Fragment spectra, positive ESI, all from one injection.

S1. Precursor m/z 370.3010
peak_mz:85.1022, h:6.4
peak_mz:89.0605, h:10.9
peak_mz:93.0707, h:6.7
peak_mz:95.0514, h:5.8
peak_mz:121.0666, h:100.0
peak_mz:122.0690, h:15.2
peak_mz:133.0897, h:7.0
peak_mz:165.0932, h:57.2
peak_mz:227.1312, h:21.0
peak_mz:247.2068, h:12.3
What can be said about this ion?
By mass alone: 93.0707 C7H9+, 89.0605 C4H9O2+. RT 7.7 min.

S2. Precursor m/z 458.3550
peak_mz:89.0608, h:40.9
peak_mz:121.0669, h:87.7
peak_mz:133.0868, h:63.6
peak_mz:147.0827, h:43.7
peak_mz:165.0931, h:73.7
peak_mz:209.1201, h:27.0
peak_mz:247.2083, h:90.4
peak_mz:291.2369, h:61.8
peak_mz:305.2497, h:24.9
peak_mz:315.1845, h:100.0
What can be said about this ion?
By mass alone: 133.0868 C6H13O3+. RT 7.7 min.

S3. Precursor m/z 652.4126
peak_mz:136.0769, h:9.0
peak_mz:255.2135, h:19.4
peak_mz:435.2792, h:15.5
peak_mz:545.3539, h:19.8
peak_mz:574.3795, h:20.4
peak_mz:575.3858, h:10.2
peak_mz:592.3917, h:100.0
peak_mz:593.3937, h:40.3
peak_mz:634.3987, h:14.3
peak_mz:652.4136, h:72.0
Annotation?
Neutral losses: H2O to 634.3987, C2H4O2 to 592.3917. RT 4.2 min.

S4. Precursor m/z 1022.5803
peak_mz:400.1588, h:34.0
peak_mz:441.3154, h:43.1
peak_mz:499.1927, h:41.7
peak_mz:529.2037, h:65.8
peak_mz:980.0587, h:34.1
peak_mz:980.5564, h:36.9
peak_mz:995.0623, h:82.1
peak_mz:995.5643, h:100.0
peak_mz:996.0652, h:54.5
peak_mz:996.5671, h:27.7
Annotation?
Neutral losses: HCN to 995.5643. RT 4.9 min.

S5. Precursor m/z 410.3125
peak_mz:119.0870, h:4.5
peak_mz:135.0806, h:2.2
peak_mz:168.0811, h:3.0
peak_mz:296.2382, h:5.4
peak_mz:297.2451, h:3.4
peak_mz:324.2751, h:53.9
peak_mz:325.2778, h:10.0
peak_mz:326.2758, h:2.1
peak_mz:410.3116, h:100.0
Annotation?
No annotation. RT 7.3 min.

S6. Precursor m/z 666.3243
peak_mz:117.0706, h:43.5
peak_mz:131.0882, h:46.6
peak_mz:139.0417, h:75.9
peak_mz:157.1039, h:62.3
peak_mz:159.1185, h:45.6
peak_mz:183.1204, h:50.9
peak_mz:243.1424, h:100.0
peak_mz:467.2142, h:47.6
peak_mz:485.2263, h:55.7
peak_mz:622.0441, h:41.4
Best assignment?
By mass alone: 117.0706 C9H9+. RT 4.9 min.

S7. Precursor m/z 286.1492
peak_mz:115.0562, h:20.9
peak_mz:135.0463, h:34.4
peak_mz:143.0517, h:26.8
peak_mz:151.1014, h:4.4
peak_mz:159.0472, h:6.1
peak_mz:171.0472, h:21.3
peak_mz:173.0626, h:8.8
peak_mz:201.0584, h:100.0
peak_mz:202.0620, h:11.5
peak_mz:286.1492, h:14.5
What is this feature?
Tentative formulas, best first: C14H24NO3S+, score 0.24. RT 6.0 min.

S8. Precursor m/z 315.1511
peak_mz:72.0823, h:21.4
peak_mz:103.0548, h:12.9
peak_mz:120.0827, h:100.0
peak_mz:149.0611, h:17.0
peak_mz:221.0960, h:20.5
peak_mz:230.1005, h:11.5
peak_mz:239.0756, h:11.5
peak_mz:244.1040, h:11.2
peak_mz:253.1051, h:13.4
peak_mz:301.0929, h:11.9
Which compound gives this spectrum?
By mass alone: 103.0548 C8H7+. RT 4.6 min.

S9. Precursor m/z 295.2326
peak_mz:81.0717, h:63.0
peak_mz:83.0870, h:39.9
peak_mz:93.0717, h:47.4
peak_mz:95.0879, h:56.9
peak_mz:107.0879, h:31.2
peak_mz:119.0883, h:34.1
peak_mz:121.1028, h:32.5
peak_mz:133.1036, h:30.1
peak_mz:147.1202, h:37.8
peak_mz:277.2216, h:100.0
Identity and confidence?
Neutral losses: H2O to 277.2216. RT 5.7 min.

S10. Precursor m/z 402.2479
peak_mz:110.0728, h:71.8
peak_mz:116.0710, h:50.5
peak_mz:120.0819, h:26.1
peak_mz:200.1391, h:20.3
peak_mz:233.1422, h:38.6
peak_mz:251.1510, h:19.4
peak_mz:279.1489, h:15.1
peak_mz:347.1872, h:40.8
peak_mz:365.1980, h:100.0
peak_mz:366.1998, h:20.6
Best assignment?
By mass alone: 116.0710 C5H10NO2+. RT 4.3 min.

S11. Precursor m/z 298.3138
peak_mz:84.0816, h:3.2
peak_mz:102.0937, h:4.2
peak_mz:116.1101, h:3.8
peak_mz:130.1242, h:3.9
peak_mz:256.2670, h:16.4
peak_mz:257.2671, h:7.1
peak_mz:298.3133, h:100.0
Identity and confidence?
Neutral losses: C3H6 to 256.2670. By mass alone: 84.0816 C5H10N+. RT 9.3 min.

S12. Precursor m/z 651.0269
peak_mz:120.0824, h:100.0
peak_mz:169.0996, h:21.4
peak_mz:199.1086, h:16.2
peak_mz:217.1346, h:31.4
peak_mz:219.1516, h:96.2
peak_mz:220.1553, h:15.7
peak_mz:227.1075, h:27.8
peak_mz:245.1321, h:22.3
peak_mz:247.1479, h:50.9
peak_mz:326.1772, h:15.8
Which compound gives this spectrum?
No confident match or formula. RT 4.5 min.

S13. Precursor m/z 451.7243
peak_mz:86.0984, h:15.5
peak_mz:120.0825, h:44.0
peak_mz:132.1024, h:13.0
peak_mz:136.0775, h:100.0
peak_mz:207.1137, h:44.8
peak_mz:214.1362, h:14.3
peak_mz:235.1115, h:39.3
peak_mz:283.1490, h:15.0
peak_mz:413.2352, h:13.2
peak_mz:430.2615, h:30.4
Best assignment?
By mass alone: 132.1024 C6H14NO2+. RT 4.4 min.

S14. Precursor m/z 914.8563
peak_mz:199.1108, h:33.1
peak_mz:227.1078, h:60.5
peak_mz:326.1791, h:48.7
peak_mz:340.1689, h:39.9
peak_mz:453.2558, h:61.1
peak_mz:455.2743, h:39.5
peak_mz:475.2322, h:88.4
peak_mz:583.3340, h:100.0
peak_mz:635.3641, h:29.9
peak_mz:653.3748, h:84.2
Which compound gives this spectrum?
No annotation. RT 5.2 min.

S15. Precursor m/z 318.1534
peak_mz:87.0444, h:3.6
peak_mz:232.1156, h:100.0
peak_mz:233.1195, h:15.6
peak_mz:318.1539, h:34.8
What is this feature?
Tentative formulas, best first: C18H24NO2S+, score 0.12. RT 4.5 min.

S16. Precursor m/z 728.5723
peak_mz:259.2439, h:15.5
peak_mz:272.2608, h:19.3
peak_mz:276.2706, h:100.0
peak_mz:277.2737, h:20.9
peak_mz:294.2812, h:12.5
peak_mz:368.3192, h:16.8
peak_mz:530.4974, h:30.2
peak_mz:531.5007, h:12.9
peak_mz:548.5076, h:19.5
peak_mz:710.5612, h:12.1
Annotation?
Neutral losses: H2O to 710.5612, C6H12O6 to 548.5076. RT 10.2 min.

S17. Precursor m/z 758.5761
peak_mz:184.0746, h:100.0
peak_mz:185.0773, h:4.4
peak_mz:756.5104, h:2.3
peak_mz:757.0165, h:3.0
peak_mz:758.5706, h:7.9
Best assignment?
A weak lead: PC 34:2, C42H80NO8P, [M+H]+. RT 9.9 min.
Peak assignments: 184.0746 C12H10NO+; 758.5706 C42H81NO8P+ precursor

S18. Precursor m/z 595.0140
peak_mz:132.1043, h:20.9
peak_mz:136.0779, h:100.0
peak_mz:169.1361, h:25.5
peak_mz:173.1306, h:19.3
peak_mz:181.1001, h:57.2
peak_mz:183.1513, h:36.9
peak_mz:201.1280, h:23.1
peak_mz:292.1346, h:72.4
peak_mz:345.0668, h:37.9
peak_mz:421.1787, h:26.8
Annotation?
No confident match or formula. RT 4.8 min.

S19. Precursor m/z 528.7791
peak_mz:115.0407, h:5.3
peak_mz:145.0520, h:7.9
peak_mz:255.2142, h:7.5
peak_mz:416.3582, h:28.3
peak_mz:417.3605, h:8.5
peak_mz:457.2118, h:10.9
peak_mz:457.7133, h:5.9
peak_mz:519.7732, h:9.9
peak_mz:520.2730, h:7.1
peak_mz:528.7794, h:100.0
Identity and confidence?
Unknown. RT 4.6 min.

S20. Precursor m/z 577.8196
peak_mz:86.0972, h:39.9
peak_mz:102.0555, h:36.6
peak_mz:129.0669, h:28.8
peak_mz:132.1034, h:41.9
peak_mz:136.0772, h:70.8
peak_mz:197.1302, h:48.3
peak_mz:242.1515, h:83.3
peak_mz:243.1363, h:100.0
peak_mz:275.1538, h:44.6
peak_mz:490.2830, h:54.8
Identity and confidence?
By mass alone: 102.0555 C4H8NO2+, 86.0972 C5H12N+. RT 4.2 min.

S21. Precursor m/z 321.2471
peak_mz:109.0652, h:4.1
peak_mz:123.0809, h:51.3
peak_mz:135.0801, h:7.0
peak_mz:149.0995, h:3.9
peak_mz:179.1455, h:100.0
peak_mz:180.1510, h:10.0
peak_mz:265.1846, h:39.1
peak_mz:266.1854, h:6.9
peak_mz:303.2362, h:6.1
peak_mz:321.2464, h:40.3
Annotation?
Neutral losses: C4H8 to 265.1846. RT 8.1 min.

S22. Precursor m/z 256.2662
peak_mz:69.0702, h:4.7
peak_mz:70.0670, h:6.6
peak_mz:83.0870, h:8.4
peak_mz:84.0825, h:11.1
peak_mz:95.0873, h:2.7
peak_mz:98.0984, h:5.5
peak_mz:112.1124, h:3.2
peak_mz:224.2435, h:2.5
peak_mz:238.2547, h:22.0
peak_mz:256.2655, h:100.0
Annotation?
Neutral losses: H2O to 238.2547. RT 9.3 min.

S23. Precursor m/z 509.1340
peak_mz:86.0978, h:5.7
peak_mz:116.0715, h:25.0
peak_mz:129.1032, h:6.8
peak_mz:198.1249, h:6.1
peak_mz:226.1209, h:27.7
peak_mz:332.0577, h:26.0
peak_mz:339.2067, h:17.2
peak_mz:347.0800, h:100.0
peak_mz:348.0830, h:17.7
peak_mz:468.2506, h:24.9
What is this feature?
Neutral losses: C6H10O5 to 347.0800. By mass alone: 116.0715 C5H10NO2+. RT 4.1 min.

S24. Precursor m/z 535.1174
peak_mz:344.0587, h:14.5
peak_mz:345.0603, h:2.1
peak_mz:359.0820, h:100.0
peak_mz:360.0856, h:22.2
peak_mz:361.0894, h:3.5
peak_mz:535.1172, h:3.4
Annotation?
Neutral losses: C6H8O6 to 359.0820. RT 4.7 min.

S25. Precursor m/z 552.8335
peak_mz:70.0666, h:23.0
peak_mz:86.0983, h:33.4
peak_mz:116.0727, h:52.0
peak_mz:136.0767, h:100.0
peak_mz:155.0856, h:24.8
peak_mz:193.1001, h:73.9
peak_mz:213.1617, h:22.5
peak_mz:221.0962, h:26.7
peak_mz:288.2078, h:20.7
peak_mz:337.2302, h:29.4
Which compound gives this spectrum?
By mass alone: 155.0856 C12H11+. RT 4.8 min.

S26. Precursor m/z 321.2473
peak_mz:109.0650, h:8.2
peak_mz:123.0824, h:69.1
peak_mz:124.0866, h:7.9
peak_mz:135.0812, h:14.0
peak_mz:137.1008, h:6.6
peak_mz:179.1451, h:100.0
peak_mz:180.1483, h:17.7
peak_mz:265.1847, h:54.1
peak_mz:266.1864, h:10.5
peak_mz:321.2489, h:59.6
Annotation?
Neutral losses: C4H8 to 265.1847. By mass alone: 109.0650 C7H9O+. RT 7.1 min.

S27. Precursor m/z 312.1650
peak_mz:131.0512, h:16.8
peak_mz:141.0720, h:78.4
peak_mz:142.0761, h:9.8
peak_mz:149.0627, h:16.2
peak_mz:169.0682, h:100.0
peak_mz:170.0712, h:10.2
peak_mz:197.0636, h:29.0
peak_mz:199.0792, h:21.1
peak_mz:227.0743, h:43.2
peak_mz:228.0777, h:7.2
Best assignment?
Best ion formula, uncertain: C16H26NO3S+. RT 6.5 min.
Peak assignments: 149.0627 C6H13O2S+; 169.0682 C9H13OS+; 197.0636 C10H13O2S+; 199.0792 C10H15O2S+; 227.0743 C11H15O3S+ (C5H11N lost)

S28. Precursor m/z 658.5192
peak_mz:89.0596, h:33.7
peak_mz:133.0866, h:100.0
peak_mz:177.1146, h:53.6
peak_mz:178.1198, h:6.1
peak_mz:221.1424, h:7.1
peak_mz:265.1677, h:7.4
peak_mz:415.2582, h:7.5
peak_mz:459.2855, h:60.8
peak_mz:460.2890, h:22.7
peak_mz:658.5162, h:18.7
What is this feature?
By mass alone: 133.0866 C6H13O3+, 89.0596 C4H9O2+. RT 8.1 min.

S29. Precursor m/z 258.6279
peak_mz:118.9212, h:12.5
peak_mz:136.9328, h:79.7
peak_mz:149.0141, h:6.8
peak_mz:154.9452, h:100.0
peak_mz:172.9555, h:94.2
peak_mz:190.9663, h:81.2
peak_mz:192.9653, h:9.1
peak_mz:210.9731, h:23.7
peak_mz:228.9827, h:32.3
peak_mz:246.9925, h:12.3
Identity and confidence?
Reads as inorganic or metal-containing ion. RT 6.7 min.

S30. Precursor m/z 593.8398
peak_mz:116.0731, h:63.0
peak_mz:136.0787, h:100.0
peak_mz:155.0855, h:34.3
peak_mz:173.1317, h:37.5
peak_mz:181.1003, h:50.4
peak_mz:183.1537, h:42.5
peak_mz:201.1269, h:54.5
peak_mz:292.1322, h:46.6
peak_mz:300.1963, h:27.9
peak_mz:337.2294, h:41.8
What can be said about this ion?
By mass alone: 173.1317 C13H17+, 155.0855 C12H11+. RT 4.8 min.

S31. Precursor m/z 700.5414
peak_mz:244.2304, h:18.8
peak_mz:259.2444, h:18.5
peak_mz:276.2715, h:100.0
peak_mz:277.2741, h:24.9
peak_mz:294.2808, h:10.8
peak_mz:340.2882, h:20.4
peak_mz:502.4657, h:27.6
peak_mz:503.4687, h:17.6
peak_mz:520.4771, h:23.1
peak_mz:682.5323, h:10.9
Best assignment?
Best ion formula, uncertain: C39H74NO9+. A better scan would help confirm this. RT 9.6 min.

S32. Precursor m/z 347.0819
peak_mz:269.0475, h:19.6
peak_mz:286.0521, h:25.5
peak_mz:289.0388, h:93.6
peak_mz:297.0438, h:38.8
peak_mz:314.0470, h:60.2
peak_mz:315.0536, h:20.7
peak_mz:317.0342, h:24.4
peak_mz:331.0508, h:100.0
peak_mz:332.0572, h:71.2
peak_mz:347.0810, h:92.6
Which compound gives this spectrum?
Neutral losses: CH4O to 315.0536. Tentative formulas, best first: C15H15N4O4S+, score 0.25. RT 4.8 min.

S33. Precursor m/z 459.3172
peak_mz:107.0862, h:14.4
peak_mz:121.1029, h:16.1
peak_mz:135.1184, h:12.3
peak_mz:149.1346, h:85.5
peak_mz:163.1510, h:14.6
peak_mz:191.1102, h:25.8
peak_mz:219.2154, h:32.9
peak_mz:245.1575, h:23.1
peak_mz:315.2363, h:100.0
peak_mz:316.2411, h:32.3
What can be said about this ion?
By mass alone: 107.0862 C8H11+. RT 8.5 min.

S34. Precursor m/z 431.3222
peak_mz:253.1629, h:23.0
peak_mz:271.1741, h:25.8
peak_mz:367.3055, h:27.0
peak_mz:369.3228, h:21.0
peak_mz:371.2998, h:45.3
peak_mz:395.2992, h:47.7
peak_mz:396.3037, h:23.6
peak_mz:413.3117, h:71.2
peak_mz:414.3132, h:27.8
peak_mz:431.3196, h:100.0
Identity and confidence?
Neutral losses: H2O to 413.3117, 2 H2O to 395.2992, C2H4O2 to 371.2998, CH2O2 + H2O to 367.3055. RT 8.0 min.

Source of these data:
Source given for the study: food metagenome
Mass spectrometer: maXis
Preparation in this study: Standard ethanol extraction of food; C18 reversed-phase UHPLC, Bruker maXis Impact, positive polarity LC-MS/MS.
Material: Mushrooms_stuffed
Extract: ethanol
Method: C18 RP-UHPLC, maXis Impact, positive LC-MS/MS
Data set: GFOP - Food - Plate13 complex
